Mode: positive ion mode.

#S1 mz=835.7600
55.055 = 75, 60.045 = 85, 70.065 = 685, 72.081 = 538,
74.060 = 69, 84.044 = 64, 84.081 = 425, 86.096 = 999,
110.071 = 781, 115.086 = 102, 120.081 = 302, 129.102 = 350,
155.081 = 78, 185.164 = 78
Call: Fragments with one fitting formula: 155.081 C7H11N2O2+, 129.102 C6H13N2O+, 120.081 C8H10N+, 115.086 C5H11N2O+, 110.071 C5H8N3+, 86.096 C5H12N+, 84.081 C5H10N+, 84.044 C4H6NO+, 74.060 C3H8NO+, 72.081 C4H10N+, 70.065 C4H8N+, 60.045 C2H6NO+, 55.055 C4H7+. Formula: undetermined. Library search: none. RT = 4.5 min

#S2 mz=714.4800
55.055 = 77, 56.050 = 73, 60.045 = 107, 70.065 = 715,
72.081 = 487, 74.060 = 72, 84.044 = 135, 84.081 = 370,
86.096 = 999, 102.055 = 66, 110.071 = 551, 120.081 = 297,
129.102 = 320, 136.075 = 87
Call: Fragments with one fitting formula: 136.075 C8H10NO+, 129.102 C6H13N2O+, 120.081 C8H10N+, 110.071 C5H8N3+, 102.055 C4H8NO2+, 86.096 C5H12N+, 84.081 C5H10N+, 84.044 C4H6NO+, 74.060 C3H8NO+, 72.081 C4H10N+, 70.065 C4H8N+, 60.045 C2H6NO+, 56.050 C3H6N+, 55.055 C4H7+. Formula: undetermined. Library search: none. RT = 5.3 min

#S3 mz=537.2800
57.070 = 193 C4H9+, 69.070 = 89 C5H9+, 71.086 = 143 C5H11+, 81.033 = 75 C5H5O+,
81.070 = 97 C6H9+, 83.086 = 115 C6H11+, 85.101 = 78 C6H13+, 95.085 = 111 C7H11+,
98.984 = 326 H4O4P+, 109.101 = 90 C8H13+, 155.010 = 711 C3H8O5P+, 184.074 = 72,
313.273 = 999 C19H37O3+, 473.743 = 73
Call: Best ion formula, uncertain: C25H46O10P+. Another ion of the same compound would help confirm this. Confidence 0.63. RT = 6.1 min

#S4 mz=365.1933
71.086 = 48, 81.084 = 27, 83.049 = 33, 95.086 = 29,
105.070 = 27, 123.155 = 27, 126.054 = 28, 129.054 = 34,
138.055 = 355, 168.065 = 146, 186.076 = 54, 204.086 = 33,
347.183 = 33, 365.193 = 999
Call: Best ion formula, uncertain: C18H30NaO6+. This scan alone may not settle the call. RT = 4.7 min

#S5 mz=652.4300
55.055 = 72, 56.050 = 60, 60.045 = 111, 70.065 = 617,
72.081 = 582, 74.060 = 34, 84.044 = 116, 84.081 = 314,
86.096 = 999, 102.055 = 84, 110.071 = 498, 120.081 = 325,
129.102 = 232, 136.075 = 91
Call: Fragments with one fitting formula: 136.075 C8H10NO+, 129.102 C6H13N2O+, 120.081 C8H10N+, 110.071 C5H8N3+, 102.055 C4H8NO2+, 86.096 C5H12N+, 84.081 C5H10N+, 84.044 C4H6NO+, 72.081 C4H10N+, 70.065 C4H8N+, 60.045 C2H6NO+, 56.050 C3H6N+, 55.055 C4H7+. Tentative formulas, best first: C38H58N3O6+ (score 0.13, explains 96%). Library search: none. RT = 5.3 min

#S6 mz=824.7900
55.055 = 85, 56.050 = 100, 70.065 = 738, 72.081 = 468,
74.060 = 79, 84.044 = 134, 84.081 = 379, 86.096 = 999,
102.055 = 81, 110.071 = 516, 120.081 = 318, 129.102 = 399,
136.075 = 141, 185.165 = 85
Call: Fragments with one fitting formula: 136.075 C8H10NO+, 129.102 C6H13N2O+, 120.081 C8H10N+, 110.071 C5H8N3+, 102.055 C4H8NO2+, 86.096 C5H12N+, 84.081 C5H10N+, 84.044 C4H6NO+, 74.060 C3H8NO+, 72.081 C4H10N+, 70.065 C4H8N+, 56.050 C3H6N+, 55.055 C4H7+. Formula: undetermined. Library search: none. RT = 4.6 min

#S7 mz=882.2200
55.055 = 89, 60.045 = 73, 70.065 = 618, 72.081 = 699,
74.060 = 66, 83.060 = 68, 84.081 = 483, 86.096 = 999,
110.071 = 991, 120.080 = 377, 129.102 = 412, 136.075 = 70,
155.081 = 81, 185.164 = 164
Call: Fragments with one fitting formula: 155.081 C7H11N2O2+, 136.075 C8H10NO+, 129.102 C6H13N2O+, 120.080 C8H10N+, 110.071 C5H8N3+, 86.096 C5H12N+, 84.081 C5H10N+, 83.060 C4H7N2+, 74.060 C3H8NO+, 72.081 C4H10N+, 70.065 C4H8N+, 60.045 C2H6NO+, 55.055 C4H7+. Formula: undetermined. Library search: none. RT = 4.4 min

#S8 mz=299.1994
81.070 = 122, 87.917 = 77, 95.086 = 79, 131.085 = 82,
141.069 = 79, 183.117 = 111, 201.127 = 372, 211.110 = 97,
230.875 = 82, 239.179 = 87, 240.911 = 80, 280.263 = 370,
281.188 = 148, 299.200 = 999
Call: The ion is C20H27O2+. RT = 5.5 min

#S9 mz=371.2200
60.081 = 90, 69.900 = 31, 85.028 = 999 C4H5O2+, 86.032 = 62,
102.896 = 33, 331.188 = 59 C18H28NaO4+ (loss of C3H4), 371.219 = 196 C21H32NaO4+ precursor
Call: C21H32NaO4+; most likely C21H32O4 as [M+Na]+. No structure assigned. Confidence 0.79. RT = 5.7 min.
Structure candidates for C21H32O4 [M+Na]+, most likely first: 0.50 Alfadolone, CC12CC(=O)C3C(CCC4CC(O)CCC43C)C1CCC2C(=O)CO | 0.16 CC(=O)C1(O)CCC2C3CCC4CC(O)CCC4(C)C3C(=O)CC21C | 0.06 CC(=O)C1(O)CCC2C3CC(O)C4CC(=O)CCC4(C)C3CCC21C | 0.28 other

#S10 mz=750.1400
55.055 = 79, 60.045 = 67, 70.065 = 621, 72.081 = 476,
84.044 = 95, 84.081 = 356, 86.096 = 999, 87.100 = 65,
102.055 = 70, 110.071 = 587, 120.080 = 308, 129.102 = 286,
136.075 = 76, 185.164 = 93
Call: Fragments with one fitting formula: 136.075 C8H10NO+, 129.102 C6H13N2O+, 120.080 C8H10N+, 110.071 C5H8N3+, 102.055 C4H8NO2+, 86.096 C5H12N+, 84.081 C5H10N+, 84.044 C4H6NO+, 72.081 C4H10N+, 70.065 C4H8N+, 60.045 C2H6NO+, 55.055 C4H7+. Formula: undetermined. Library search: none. RT = 5.2 min

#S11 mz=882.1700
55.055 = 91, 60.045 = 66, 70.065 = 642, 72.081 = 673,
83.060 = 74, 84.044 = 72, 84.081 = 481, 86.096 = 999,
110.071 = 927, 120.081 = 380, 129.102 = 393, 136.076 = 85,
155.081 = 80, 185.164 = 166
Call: Fragments with one fitting formula: 155.081 C7H11N2O2+, 136.076 C8H10NO+, 129.102 C6H13N2O+, 120.081 C8H10N+, 110.071 C5H8N3+, 86.096 C5H12N+, 84.081 C5H10N+, 84.044 C4H6NO+, 83.060 C4H7N2+, 72.081 C4H10N+, 70.065 C4H8N+, 60.045 C2H6NO+, 55.055 C4H7+. Formula: undetermined. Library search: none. RT = 4.5 min

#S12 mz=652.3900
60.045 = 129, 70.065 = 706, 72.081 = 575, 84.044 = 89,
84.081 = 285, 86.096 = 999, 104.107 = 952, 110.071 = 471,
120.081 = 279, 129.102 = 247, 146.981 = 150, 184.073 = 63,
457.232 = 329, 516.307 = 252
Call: Fragments with one fitting formula: 129.102 C6H13N2O+, 120.081 C8H10N+, 110.071 C5H8N3+, 104.107 C5H14NO+, 86.096 C5H12N+, 84.081 C5H10N+, 84.044 C4H6NO+, 72.081 C4H10N+, 70.065 C4H8N+, 60.045 C2H6NO+. Tentative formulas, best first: C32H54N5O9+ (score 0.09, explains 88%). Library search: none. RT = 5.8 min

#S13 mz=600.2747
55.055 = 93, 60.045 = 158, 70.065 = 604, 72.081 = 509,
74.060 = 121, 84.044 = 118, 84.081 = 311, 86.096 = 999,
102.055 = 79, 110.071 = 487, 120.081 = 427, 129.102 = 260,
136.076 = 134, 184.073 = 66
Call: Fragments with one fitting formula: 136.076 C8H10NO+, 129.102 C6H13N2O+, 120.081 C8H10N+, 110.071 C5H8N3+, 102.055 C4H8NO2+, 86.096 C5H12N+, 84.081 C5H10N+, 84.044 C4H6NO+, 74.060 C3H8NO+, 72.081 C4H10N+, 70.065 C4H8N+, 60.045 C2H6NO+, 55.055 C4H7+. Tentative formulas, best first: C27H42N3O12+ (score 0.08, explains 100%). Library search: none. RT = 4.5 min

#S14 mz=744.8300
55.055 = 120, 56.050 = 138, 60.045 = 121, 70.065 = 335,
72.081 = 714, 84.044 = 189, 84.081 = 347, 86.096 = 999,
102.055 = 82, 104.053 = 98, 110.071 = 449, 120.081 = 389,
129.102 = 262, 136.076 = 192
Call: Fragments with one fitting formula: 136.076 C8H10NO+, 129.102 C6H13N2O+, 120.081 C8H10N+, 110.071 C5H8N3+, 102.055 C4H8NO2+, 86.096 C5H12N+, 84.081 C5H10N+, 84.044 C4H6NO+, 72.081 C4H10N+, 70.065 C4H8N+, 60.045 C2H6NO+, 56.050 C3H6N+, 55.055 C4H7+. Formula: undetermined. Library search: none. RT = 4.8 min

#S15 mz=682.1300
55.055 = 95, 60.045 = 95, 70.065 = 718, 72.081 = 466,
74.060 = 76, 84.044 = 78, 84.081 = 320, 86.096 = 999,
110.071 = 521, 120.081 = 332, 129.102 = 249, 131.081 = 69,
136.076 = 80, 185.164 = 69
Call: Fragments with one fitting formula: 136.076 C8H10NO+, 131.081 C5H11N2O2+, 129.102 C6H13N2O+, 120.081 C8H10N+, 110.071 C5H8N3+, 86.096 C5H12N+, 84.081 C5H10N+, 84.044 C4H6NO+, 74.060 C3H8NO+, 72.081 C4H10N+, 70.065 C4H8N+, 60.045 C2H6NO+, 55.055 C4H7+. Formula: undetermined. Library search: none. RT = 4.6 min

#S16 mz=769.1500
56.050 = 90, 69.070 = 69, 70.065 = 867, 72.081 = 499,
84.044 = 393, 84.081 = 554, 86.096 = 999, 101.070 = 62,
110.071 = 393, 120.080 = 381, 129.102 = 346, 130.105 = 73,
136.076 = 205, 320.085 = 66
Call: Fragments with one fitting formula: 136.076 C8H10NO+, 129.102 C6H13N2O+, 120.080 C8H10N+, 110.071 C5H8N3+, 101.070 C4H9N2O+, 86.096 C5H12N+, 84.081 C5H10N+, 84.044 C4H6NO+, 72.081 C4H10N+, 70.065 C4H8N+, 69.070 C5H9+, 56.050 C3H6N+. Formula: undetermined. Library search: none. RT = 5.2 min

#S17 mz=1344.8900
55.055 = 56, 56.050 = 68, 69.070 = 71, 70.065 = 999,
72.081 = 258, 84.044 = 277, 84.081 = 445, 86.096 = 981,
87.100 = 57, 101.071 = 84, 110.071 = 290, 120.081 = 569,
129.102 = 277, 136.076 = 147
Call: Fragments with one fitting formula: 136.076 C8H10NO+, 129.102 C6H13N2O+, 120.081 C8H10N+, 110.071 C5H8N3+, 101.071 C4H9N2O+, 86.096 C5H12N+, 84.081 C5H10N+, 84.044 C4H6NO+, 72.081 C4H10N+, 70.065 C4H8N+, 69.070 C5H9+, 56.050 C3H6N+, 55.055 C4H7+. Formula: undetermined. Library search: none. RT = 4.6 min

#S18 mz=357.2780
65.028 = 110, 83.085 = 131 C6H11+, 90.976 = 227, 103.000 = 122,
107.085 = 198 C8H11+, 135.117 = 245 C10H15+, 201.164 = 170 C15H21+ (loss of C9H16O2), 215.180 = 165 C16H23+ (loss of C8H14O2),
261.185 = 230 C17H25O2+ (loss of C7H12), 357.275 = 999 C24H37O2+ precursor
Call: Best ion formula, uncertain: C24H37O2+. Confidence 0.78. RT = 5.8 min

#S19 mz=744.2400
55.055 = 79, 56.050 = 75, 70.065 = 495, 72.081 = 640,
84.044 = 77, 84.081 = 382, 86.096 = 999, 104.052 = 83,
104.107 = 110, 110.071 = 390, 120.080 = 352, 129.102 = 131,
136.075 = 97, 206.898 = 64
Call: Fragments with one fitting formula: 129.102 C6H13N2O+, 120.080 C8H10N+, 110.071 C5H8N3+, 104.107 C5H14NO+, 86.096 C5H12N+, 84.081 C5H10N+, 84.044 C4H6NO+, 72.081 C4H10N+, 70.065 C4H8N+, 56.050 C3H6N+, 55.055 C4H7+. Tentative formulas, best first: C26H42N5O20+ (score 0.10, explains 85%). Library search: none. RT = 6.0 min

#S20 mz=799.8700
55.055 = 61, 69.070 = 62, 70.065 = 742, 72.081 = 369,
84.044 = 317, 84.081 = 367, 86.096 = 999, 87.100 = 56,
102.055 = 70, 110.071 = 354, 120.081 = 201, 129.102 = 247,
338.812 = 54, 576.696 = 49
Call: Fragments with one fitting formula: 129.102 C6H13N2O+, 120.081 C8H10N+, 110.071 C5H8N3+, 102.055 C4H8NO2+, 86.096 C5H12N+, 84.081 C5H10N+, 84.044 C4H6NO+, 72.081 C4H10N+, 70.065 C4H8N+, 69.070 C5H9+, 55.055 C4H7+. Formula: undetermined. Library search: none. RT = 5.4 min

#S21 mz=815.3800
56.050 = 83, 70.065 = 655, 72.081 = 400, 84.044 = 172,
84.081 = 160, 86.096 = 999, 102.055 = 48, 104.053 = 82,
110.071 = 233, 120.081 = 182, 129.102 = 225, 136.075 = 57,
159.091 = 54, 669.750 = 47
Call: Fragments with one fitting formula: 159.091 C10H11N2+, 136.075 C8H10NO+, 129.102 C6H13N2O+, 120.081 C8H10N+, 110.071 C5H8N3+, 86.096 C5H12N+, 84.081 C5H10N+, 84.044 C4H6NO+, 72.081 C4H10N+, 70.065 C4H8N+, 56.050 C3H6N+. Formula: undetermined. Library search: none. RT = 5.6 min

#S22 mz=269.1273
67.054 = 87 C5H7+, 81.070 = 172 C6H9+ (loss of C10H8N2O2), 93.069 = 59 C7H9+ (loss of C9H8N2O2), 134.059 = 54 C8H8NO+ (loss of C8H9NO),
181.088 = 77 C13H11N+•, 196.111 = 204 C14H14N+ (loss of C2H3NO2), 198.092 = 55 C13H12NO+ (loss of C3H5NO), 224.107 = 720 C15H14NO+ (loss of CH3NO),
225.103 = 181 C14H13N2O+ (loss of C2H4O), 226.110 = 647 C14H14N2O+•, 237.078 = 106 C15H11NO2+•, 241.133 = 437 C15H17N2O+ (loss of CO),
254.104 = 201 C15H14N2O2+•, 269.128 = 999 C16H17N2O2+ precursor
Call: C16H17N2O2+; most likely C16H16N2O2 as [M+H]+. No structure assigned. Confidence 0.82. RT = 5.1 min

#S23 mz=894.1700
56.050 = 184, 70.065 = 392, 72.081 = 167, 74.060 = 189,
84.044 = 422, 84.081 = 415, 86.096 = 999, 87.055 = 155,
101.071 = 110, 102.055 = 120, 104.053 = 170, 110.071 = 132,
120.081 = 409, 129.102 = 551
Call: Fragments with one fitting formula: 129.102 C6H13N2O+, 120.081 C8H10N+, 110.071 C5H8N3+, 102.055 C4H8NO2+, 101.071 C4H9N2O+, 87.055 C3H7N2O+, 86.096 C5H12N+, 84.081 C5H10N+, 84.044 C4H6NO+, 74.060 C3H8NO+, 72.081 C4H10N+, 70.065 C4H8N+, 56.050 C3H6N+. Formula: undetermined. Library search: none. RT = 4.3 min

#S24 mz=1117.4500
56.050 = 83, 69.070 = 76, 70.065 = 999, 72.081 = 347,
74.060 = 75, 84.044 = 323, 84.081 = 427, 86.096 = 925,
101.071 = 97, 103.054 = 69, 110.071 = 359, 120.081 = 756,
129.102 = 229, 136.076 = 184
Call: Fragments with one fitting formula: 136.076 C8H10NO+, 129.102 C6H13N2O+, 120.081 C8H10N+, 110.071 C5H8N3+, 103.054 C8H7+, 101.071 C4H9N2O+, 86.096 C5H12N+, 84.081 C5H10N+, 84.044 C4H6NO+, 74.060 C3H8NO+, 72.081 C4H10N+, 70.065 C4H8N+, 69.070 C5H9+, 56.050 C3H6N+. Formula: undetermined. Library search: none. RT = 4.7 min

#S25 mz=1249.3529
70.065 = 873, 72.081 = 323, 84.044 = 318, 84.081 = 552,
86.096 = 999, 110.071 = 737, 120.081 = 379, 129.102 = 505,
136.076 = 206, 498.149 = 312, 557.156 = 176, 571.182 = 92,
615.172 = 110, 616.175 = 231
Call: Fragments with one fitting formula: 136.076 C8H10NO+, 129.102 C6H13N2O+, 120.081 C8H10N+, 110.071 C5H8N3+, 86.096 C5H12N+, 84.081 C5H10N+, 84.044 C4H6NO+, 72.081 C4H10N+, 70.065 C4H8N+. Formula: undetermined. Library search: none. RT = 5.4 min

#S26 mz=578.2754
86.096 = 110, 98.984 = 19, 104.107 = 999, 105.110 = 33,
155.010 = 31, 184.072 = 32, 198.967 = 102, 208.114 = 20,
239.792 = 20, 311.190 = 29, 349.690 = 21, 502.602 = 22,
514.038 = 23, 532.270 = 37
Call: Fragments with one fitting formula: 104.107 C5H14NO+, 86.096 C5H12N+. Formula: undetermined. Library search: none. RT = 5.8 min

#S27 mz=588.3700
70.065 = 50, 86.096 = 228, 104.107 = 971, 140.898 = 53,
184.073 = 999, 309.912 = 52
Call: Fragments with one fitting formula: 104.107 C5H14NO+, 86.096 C5H12N+. Tentative formulas, best first: C28H55NNaO10+ (score 0.31, explains 85%). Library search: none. RT = 5.5 min

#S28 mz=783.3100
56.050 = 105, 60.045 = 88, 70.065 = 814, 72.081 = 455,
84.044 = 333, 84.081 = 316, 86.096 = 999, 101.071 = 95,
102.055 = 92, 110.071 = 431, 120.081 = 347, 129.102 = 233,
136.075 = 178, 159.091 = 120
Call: Fragments with one fitting formula: 159.091 C10H11N2+, 136.075 C8H10NO+, 129.102 C6H13N2O+, 120.081 C8H10N+, 110.071 C5H8N3+, 102.055 C4H8NO2+, 101.071 C4H9N2O+, 86.096 C5H12N+, 84.081 C5H10N+, 84.044 C4H6NO+, 72.081 C4H10N+, 70.065 C4H8N+, 60.045 C2H6NO+, 56.050 C3H6N+. Formula: undetermined. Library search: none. RT = 4.7 min

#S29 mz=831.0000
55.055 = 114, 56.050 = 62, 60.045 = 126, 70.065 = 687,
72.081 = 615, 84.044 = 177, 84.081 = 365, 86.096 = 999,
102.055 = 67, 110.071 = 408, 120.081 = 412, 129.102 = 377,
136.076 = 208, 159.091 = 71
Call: Fragments with one fitting formula: 159.091 C10H11N2+, 136.076 C8H10NO+, 129.102 C6H13N2O+, 120.081 C8H10N+, 110.071 C5H8N3+, 102.055 C4H8NO2+, 86.096 C5H12N+, 84.081 C5H10N+, 84.044 C4H6NO+, 72.081 C4H10N+, 70.065 C4H8N+, 60.045 C2H6NO+, 56.050 C3H6N+, 55.055 C4H7+. Formula: undetermined. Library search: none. RT = 5.1 min

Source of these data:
Species: Mus musculus
Instrument: Q Exactive
Study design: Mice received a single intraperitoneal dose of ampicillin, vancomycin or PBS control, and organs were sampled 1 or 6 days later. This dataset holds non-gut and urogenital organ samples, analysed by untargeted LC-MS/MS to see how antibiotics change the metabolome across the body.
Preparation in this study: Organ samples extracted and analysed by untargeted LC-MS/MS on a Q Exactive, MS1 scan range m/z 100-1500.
Sex: female
Material: blood
Title: ABX 3D Mouse Plates 22-28
